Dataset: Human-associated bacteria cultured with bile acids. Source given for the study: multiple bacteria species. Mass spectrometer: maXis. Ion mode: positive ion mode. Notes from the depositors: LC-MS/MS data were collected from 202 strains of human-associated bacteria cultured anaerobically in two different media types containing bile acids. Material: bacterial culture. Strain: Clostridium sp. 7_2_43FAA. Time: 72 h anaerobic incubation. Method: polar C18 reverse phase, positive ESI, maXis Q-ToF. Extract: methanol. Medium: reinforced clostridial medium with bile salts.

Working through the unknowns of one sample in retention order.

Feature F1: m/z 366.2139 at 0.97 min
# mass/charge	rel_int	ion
81.0347	0.05
84.0805	0.10	C5H10N+
85.0279	0.07	C4H5O2+
86.0953	0.13
90.0538	0.05
96.0432	0.09
102.0541	0.07	C4H8NO2+
110.0720	1.00	C5H8N3+
111.0733	0.10
116.0727	0.05
129.0653	0.07	C5H9N2O2+
129.1030	0.08	C6H13N2O+
136.0761	0.11	C8H10NO+
138.0646	0.09
152.0582	0.07
156.0765	0.12	C6H10N3O2+
159.0767	0.05	C6H11N2O3+
164.1053	0.22	C8H12N4+•
165.1082	0.05
166.0610	0.53	C7H8N3O2+
167.0624	0.05
171.0792	0.07
178.1340	0.17	C10H16N3+
212.1249	0.12
216.0951	0.06
223.1567	0.11	C13H21NO2+•
230.1387	0.27
231.1409	0.08
234.1241	0.29	C12H16N3O2+
235.1205	0.27	C13H17NO3+•
251.1502	0.24	C12H19N4O2+
253.1295	0.05	C11H17N4O3+
269.1525	0.06
281.1493	0.33	C14H21N2O4+ (loss of C3H7N3)
282.1577	0.12
329.1681	0.09
Which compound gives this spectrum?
[M+H]+ of C17H27N5O4; a weak lead is CCC(C)C(N)C(=O)NC(Cc1cnc[nH]1)C(=O)N1CCCC1C(=O)O or something close to it. Confidence 0.52.
Chance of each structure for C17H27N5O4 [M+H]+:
  CC(C)CC(N)C(=O)NC(Cc1cnc[nH]1)C(=O)N1CCCC1C(=O)O, p=0.30
  CCC(C)C(N)C(=O)NC(Cc1cnc[nH]1)C(=O)N1CCCC1C(=O)O, p=0.20
  something else, p=0.50

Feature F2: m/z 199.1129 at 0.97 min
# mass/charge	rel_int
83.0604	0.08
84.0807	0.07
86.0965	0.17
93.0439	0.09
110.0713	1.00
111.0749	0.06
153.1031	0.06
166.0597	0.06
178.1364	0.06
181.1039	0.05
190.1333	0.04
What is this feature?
No confident formula. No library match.

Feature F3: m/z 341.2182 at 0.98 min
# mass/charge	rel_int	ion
84.0806	0.82	C5H10N+
85.0385	0.10
86.0586	0.16
86.0960	0.21	C5H12N+
102.0544	0.11	C4H8NO2+
110.0722	0.90
112.0872	0.10	C5H10N3+
116.0696	0.15
126.0549	0.22	C6H8NO2+
127.0864	0.11	C6H11N2O+
129.1027	0.58	C6H13N2O+
130.0474	0.10
130.0852	0.14
136.0620	0.20
141.1062	0.14
143.1155	0.10
147.1127	0.28	C6H15N2O2+
153.0666	0.09	C7H9N2O2+
156.0797	0.10
164.0805	0.09
166.0624	0.21	C9H10O3+•
169.1374	0.11
187.0703	0.12	C7H11N2O4+
187.1084	0.16	C8H15N2O3+
195.0861	0.12
197.1030	0.10	C8H13N4O2+
199.1107	0.09	C14H15O+
208.0582	0.10
213.1278	0.11
223.1480	0.17
227.1150	0.20
244.1656	1.00	C11H22N3O3+ (loss of C5H7NO)
255.1359	0.10
263.1938	0.10
272.1353	0.10
322.1733	0.10
What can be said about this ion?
Likely formula C16H28N4O4 ([M+H]+, ion C16H29N4O4+). Confidence 0.81.
Chance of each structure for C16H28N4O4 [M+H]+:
  prolylprolyllysine, NCCCCC(NC(=O)C1CCCN1C(=O)C1CCCN1)C(=O)O, p=0.19
  Lys-Pro-Pro, NCCCCC(N)C(=O)N1CCCC1C(=O)N1CCCC1C(=O)O, p=0.04
  something else, p=0.77

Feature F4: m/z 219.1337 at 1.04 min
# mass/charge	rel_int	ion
84.0806	0.05	C5H10N+
86.0972	1.00	C5H12N+
87.1029	0.04
94.0646	0.05	C6H8N+
110.0701	0.16
132.1010	0.11	C6H14NO2+ (loss of C3H5NO2)
173.1285	0.05	C8H17N2O2+ (loss of CH2O2)
175.1176	0.05
219.1317	0.06	C9H19N2O4+ precursor
What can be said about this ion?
[M+H]+ of C9H18N2O4; a weak lead is Serylleucine, CC(C)CC(NC(=O)C(N)CO)C(=O)O or something close to it. Class: Carboxylic acids and derivatives. Confidence 0.58.

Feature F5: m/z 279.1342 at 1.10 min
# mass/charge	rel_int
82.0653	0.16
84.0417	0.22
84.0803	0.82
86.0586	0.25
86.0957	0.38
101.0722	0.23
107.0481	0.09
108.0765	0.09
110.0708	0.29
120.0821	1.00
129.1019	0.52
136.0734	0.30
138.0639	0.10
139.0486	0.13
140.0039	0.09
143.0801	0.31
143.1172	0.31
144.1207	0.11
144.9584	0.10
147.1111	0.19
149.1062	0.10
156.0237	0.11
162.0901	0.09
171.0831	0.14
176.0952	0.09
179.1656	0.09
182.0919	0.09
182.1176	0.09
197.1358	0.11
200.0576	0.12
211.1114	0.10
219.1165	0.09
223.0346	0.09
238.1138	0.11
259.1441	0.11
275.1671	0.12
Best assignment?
Ion formula C14H19N2O4+; adduct and structure open. This scan alone may not settle the call.

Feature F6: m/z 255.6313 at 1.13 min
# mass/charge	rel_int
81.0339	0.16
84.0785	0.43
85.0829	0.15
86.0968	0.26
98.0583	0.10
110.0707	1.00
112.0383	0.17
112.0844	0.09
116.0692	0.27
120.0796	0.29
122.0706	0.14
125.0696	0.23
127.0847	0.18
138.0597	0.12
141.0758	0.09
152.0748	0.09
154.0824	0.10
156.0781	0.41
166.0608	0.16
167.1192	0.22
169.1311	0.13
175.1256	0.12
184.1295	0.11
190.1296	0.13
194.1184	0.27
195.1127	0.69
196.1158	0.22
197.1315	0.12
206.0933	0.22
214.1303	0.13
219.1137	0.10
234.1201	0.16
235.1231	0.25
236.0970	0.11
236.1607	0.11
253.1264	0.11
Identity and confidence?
No confident formula. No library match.

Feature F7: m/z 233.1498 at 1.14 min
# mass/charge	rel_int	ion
75.0637	0.06
84.0825	0.12
85.0816	0.06
86.0037	0.06
86.0966	1.00	C5H12N+
87.1001	0.11
88.0735	0.05
110.0693	0.16
112.0641	0.06
115.0844	0.09
120.0825	0.18
121.0793	0.06
124.1110	0.06
126.1277	0.08	C8H16N+
128.0645	0.05
129.1009	0.10
130.0927	0.10
132.1021	0.17	C6H14NO2+
135.0344	0.05
143.1266	0.06
146.9759	0.05
149.9610	0.05
156.0801	0.05
157.1062	0.09
159.9306	0.06
170.9573	0.05
176.0987	0.07
187.1442	0.05	C9H19N2O2+ (loss of CH2O2)
190.1329	0.06
197.1140	0.08
210.0314	0.06
214.0550	0.06
215.1443	0.07
217.1210	0.06
226.1735	0.06
227.1172	0.05
Identity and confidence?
Likely formula C10H20N2O4 ([M+H]+, ion C10H21N2O4+). Class: Carboxylic acids and derivatives. Confidence 0.83.

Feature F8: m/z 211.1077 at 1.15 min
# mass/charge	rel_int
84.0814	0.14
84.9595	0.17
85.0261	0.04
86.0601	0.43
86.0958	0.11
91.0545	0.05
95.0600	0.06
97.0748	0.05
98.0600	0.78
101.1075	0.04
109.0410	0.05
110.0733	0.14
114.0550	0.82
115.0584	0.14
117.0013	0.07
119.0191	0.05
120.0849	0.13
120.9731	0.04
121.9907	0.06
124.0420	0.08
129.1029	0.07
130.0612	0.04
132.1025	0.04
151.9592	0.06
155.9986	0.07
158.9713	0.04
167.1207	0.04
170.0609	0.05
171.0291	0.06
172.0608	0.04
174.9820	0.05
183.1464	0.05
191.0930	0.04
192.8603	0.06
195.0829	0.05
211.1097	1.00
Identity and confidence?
Low-mass fragments fit 129.1029 C6H13N2O+, 114.0550 C5H8NO2+, 101.1075 C5H13N2+, 95.0600 C5H7N2+, 91.0545 C7H7+, 86.0958 C5H12N+, 86.0601 C4H8NO+, 84.0814 C5H10N+. Possible markers: 84.0814 (lysine or pipecolate immonium). Candidate ion formulas, none certain: C10H15N2O3+ 0.45. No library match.

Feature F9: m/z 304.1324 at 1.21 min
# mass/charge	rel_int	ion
84.0455	0.17
84.0810	0.16	C5H10N+
86.0961	1.00	C5H12N+
88.0383	0.07
95.0595	0.08	C5H7N2+
100.0216	0.14	C4H6NS+
101.0684	0.08
110.0728	0.30
113.1059	0.11
115.0483	0.08
120.0787	0.19
127.0509	0.11	C5H7N2O2+
127.0869	0.93	C6H11N2O+
129.1022	0.36	C6H13N2O+
130.0515	0.08
130.0873	0.14
136.0609	0.20	C4H10NO4+
141.1015	0.17	C7H13N2O+
143.0818	0.08	C6H11N2O2+
147.1167	0.12	C11H15+
152.0566	0.25
155.0833	0.24
155.1190	0.23
159.0969	0.08
173.1279	0.14	C8H17N2O2+
183.1132	0.08	C9H15N2O2+
185.0922	0.07	C8H13N2O3+
186.0622	0.08
187.1447	0.24	C9H19N2O2+
201.1209	0.09
215.0839	0.20	C9H15N2O2S+ (loss of C3H7NO2)
215.1366	0.08
227.1140	0.24	C11H17NO4+•
230.1457	0.08
247.1125	0.15	C10H19N2O3S+ (loss of C2H3NO)
251.1449	0.10
Annotation?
Likely formula C12H21N3O4S ([M+H]+, ion C12H22N3O4S+). This scan alone may not settle the call. Confidence 0.71.
Chance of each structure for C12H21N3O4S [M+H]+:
  Gly-Pro-Met, CSCCC(NC(=O)C1CCCN1C(=O)CN)C(=O)O, p=0.12
  something else, p=0.88

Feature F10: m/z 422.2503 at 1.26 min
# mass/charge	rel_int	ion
82.0649	0.25	C5H8N+
84.0806	1.00	C5H10N+
86.0965	0.21	C5H12N+
109.0283	0.09	C6H5O2+
120.0824	0.11
125.1101	0.10
126.0898	0.36
127.0857	0.12	C6H11N2O+
128.0712	0.15	C6H10NO2+
129.1021	0.27	C6H13N2O+
130.0502	0.08	C5H8NO3+
136.0748	0.19	C8H10NO+
147.1140	0.13
152.0546	0.09	C4H10NO5+
156.0698	0.09
159.0770	0.08	C6H11N2O3+
169.0971	0.12	C8H13N2O2+
185.0939	0.08
195.1508	0.60
196.1505	0.09
210.1121	0.30	C11H16NO3+
211.1152	0.09
221.1286	0.19	C12H17N2O2+
225.1252	0.08
226.1192	0.10	C10H16N3O3+
228.1267	0.14	C14H16N2O+•
241.1559	0.70	C12H21N2O3+
242.1567	0.09
243.1716	0.14	C12H23N2O3+
246.1365	0.15
269.1491	0.15
285.1760	0.08
321.1796	0.09	C17H25N2O4+
338.2069	0.20	C17H28N3O4+ (loss of CH8O4)
369.2050	0.12
370.2030	0.11
What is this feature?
Likely formula C18H35N3O8 ([M+H]+, ion C18H36N3O8+). Class: Carboxylic acids and derivatives. Confidence 0.75.

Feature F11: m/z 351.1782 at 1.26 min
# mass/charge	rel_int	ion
81.0360	0.10
84.0445	0.19	C4H6NO+
84.0802	0.18	C5H10N+
85.0274	0.19
86.0615	0.23
86.0962	0.24	C5H12N+
99.0442	0.08	C5H7O2+
108.0452	0.27	C6H6NO+
110.0707	0.08
112.0858	0.13
118.0864	0.12	C5H12NO2+
126.0546	0.12	C6H8NO2+
129.1038	0.19
132.1017	0.12	C6H14NO2+
136.0422	0.15
136.0714	0.13
137.0471	0.14	C7H7NO2+•
138.0533	0.16
140.0756	0.08
141.0764	0.09
143.1168	0.32
156.0662	0.17	C7H10NO3+
157.1316	0.08
164.1128	0.12
174.0774	0.10
185.1280	0.09	C9H17N2O2+
189.1236	0.11	C8H17N2O3+
202.0911	0.07
221.1280	0.69	C12H17N2O2+
222.1278	0.10
227.1095	0.07
231.1340	0.15	C10H19N2O4+
249.1240	0.16	C13H17N2O3+
267.1333	1.00	C13H19N2O4+ (loss of CH8O4)
268.1357	0.10
297.1454	0.19	C14H21N2O5+ (loss of 3 H2O)
Which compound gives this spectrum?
Likely formula C14H26N2O8 ([M+H]+, ion C14H27N2O8+). This scan alone may not settle the call. Confidence 0.76.

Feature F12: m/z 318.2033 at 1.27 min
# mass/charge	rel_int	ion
84.0451	0.12	C4H6NO+
84.0805	0.10	C5H10N+
86.0969	1.00	C5H12N+
88.0413	0.07
110.0723	0.07
120.0790	0.04
136.0752	0.12	C8H10NO+
143.1176	0.11	C7H15N2O+
148.0571	0.07
159.0933	0.04
169.1023	0.05
169.1272	0.05
170.0495	0.05
170.0591	0.06	C11H8NO+
171.1182	0.05
173.1291	0.13	C8H17N2O2+
185.1656	0.14	C10H21N2O+
186.1711	0.06
201.1209	0.08
215.1391	0.26	C10H19N2O3+
219.1321	0.05
244.1662	0.04	C11H22N3O3+ (loss of C3H6O2)
Which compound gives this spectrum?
Likely formula C14H27N3O5 ([M+H]+, ion C14H28N3O5+). Confidence 0.83.
Chance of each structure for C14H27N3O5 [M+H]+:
  Val-Leu-Ser, CC(C)CC(NC(=O)C(N)C(C)C)C(=O)NC(CO)C(=O)O, p=0.07
  Leu-Ser-Val, CC(C)CC(N)C(=O)NC(CO)C(=O)NC(C(=O)O)C(C)C, p=0.04
  Ser-Leu-Val, CC(C)CC(NC(=O)C(N)CO)C(=O)NC(C(=O)O)C(C)C, p=0.04
  Val-Ile-Ser, CCC(C)C(NC(=O)C(N)C(C)C)C(=O)NC(CO)C(=O)O, p=0.03
  something else, p=0.82

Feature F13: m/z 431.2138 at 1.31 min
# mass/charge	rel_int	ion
85.0473	0.09
86.0957	0.22	C5H12N+
95.0597	0.17	C5H7N2+
102.0538	0.12
109.0411	0.08
110.0711	0.48	C5H8N3+
111.0553	0.10	C5H7N2O+
124.0870	0.10	C6H10N3+
129.1040	0.22
130.0489	0.28
134.0706	0.14	C7H8N3+
143.0788	0.19
143.1199	0.11
147.0754	0.19	C5H11N2O3+
152.0824	1.00	C7H10N3O+
153.0816	0.13
159.0794	0.09
171.0735	0.25
172.0777	0.11
187.1095	0.22	C11H13N3+•
188.0826	0.10	C10H10N3O+
189.0874	0.11	C7H13N2O4+
201.1189	0.09
203.1051	0.11	C11H13N3O+•
216.0796	0.08	C16H10N+
231.0958	0.09
236.1020	0.23	C11H14N3O3+
243.1377	0.09	C16H19O2+
254.1110	0.09
261.1457	0.11	C11H21N2O5+
264.1010	0.08
269.1600	0.21
284.1581	0.14
311.1726	0.36
312.1734	0.14
395.1886	0.09
Best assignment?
Best ion formula, uncertain: C18H31N4O8+. This spectrum alone may not be enough to confirm it. Confidence 0.58.

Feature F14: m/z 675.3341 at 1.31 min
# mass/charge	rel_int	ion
86.0964	0.06	C5H12N+
136.0648	0.03
140.0802	0.06
143.0833	0.05
157.1112	0.05
184.1499	0.03
201.1217	0.04
205.0974	0.03	C11H13N2O2+
215.1403	0.03	C10H19N2O3+
228.1000	0.03	C10H10N7+
240.1341	0.03	C11H18N3O3+
241.1321	0.09
252.0952	0.04
253.0291	0.04
258.1568	0.06	C10H20N5O3+
269.1213	0.07	C6H17N6O6+
286.1499	0.05
300.1635	0.03
311.1419	0.03
315.1619	0.03
353.1169	0.03
399.1840	0.03
414.0747	0.03
430.2203	0.03
454.2339	0.03
474.6526	0.03
483.2678	0.06
500.2815	0.04
512.2564	0.03	C19H38N5O11+
528.2736	0.03	C21H42N3O12+
529.2704	0.03
546.2974	0.06
547.2906	0.07
584.6179	0.04
658.3067	0.16	C27H44N7O12+ (loss of NH3)
675.3303	1.00	C27H47N8O12+ precursor
What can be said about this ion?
Best ion formula, uncertain: C27H47N8O12+. This scan alone may not settle the call. Confidence 0.73.
Chance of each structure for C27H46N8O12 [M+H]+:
  CC(C)CC(NC(=O)C(CCC(=O)O)NC(=O)C(N)CCCN=C(N)N)C(=O)NC(CCC(=O)O)C(=O)NC(CCC(=O)O)C(=O)O, p=0.10
  CCC(C)C(NC(=O)C(CCC(=O)O)NC(=O)C(N)CCCNC(=N)N)C(=O)NC(CCC(=O)O)C(=O)NC(CCC(=O)O)C(=O)O (in silico), p=0.03
  something else, p=0.87

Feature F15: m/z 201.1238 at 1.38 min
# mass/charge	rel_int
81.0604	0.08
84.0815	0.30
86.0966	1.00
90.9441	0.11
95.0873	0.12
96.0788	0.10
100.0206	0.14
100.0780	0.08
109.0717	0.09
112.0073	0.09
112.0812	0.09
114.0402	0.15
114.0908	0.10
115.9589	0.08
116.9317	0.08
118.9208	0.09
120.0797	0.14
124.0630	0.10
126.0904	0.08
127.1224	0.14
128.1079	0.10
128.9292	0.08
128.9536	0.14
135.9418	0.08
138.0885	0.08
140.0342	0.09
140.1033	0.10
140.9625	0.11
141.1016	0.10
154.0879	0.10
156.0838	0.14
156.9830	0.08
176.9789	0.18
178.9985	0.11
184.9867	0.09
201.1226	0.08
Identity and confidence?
Best ion formula, uncertain: C9H17N2O3+.

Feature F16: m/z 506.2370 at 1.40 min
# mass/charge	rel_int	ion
102.0542	0.19	C4H8NO2+
110.0699	0.13
116.0710	0.37	C5H10NO2+
130.0488	0.11
150.0924	0.45
151.0947	0.12
152.0570	0.13
164.1046	0.13
180.0708	0.25
180.1000	0.20
182.1166	0.23	C10H16NO2+
187.1064	0.14
198.1123	0.16	C10H16NO3+
201.1223	0.17	C9H17N2O3+
207.1120	0.19	C11H15N2O2+
215.1407	0.15	C13H17N3+•
216.1223	0.86	C10H18NO4+
217.1255	0.18
225.1217	0.43
227.1042	0.14	C13H13N3O+•
234.1334	0.44	C10H20NO5+
235.1400	0.13
246.0958	0.23	C10H16NO6+
263.1720	0.11
279.1358	1.00
281.1498	0.39	C14H21N2O4+
307.1259	0.69
308.1282	0.14
309.1409	0.15
310.1427	0.14	C19H20NO3+
337.1392	0.30
355.1447	0.23
373.1651	0.17	C19H23N3O5+•
422.1958	0.46
423.1959	0.16	C17H31N2O10+ (loss of C4H5NO)
433.2058	0.15	C20H33O10+ (loss of CH3N3O)
Best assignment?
Likely formula C21H35N3O11 ([M+H]+, ion C21H36N3O11+). Confidence 0.73.
Chance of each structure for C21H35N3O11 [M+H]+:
  CC(C)C(NCC(=O)C(O)C(O)C(O)CO)C(=O)NC(CCC(=O)O)C(=O)N1CCCC1C(=O)O (in silico), p=0.13
  something else, p=0.87
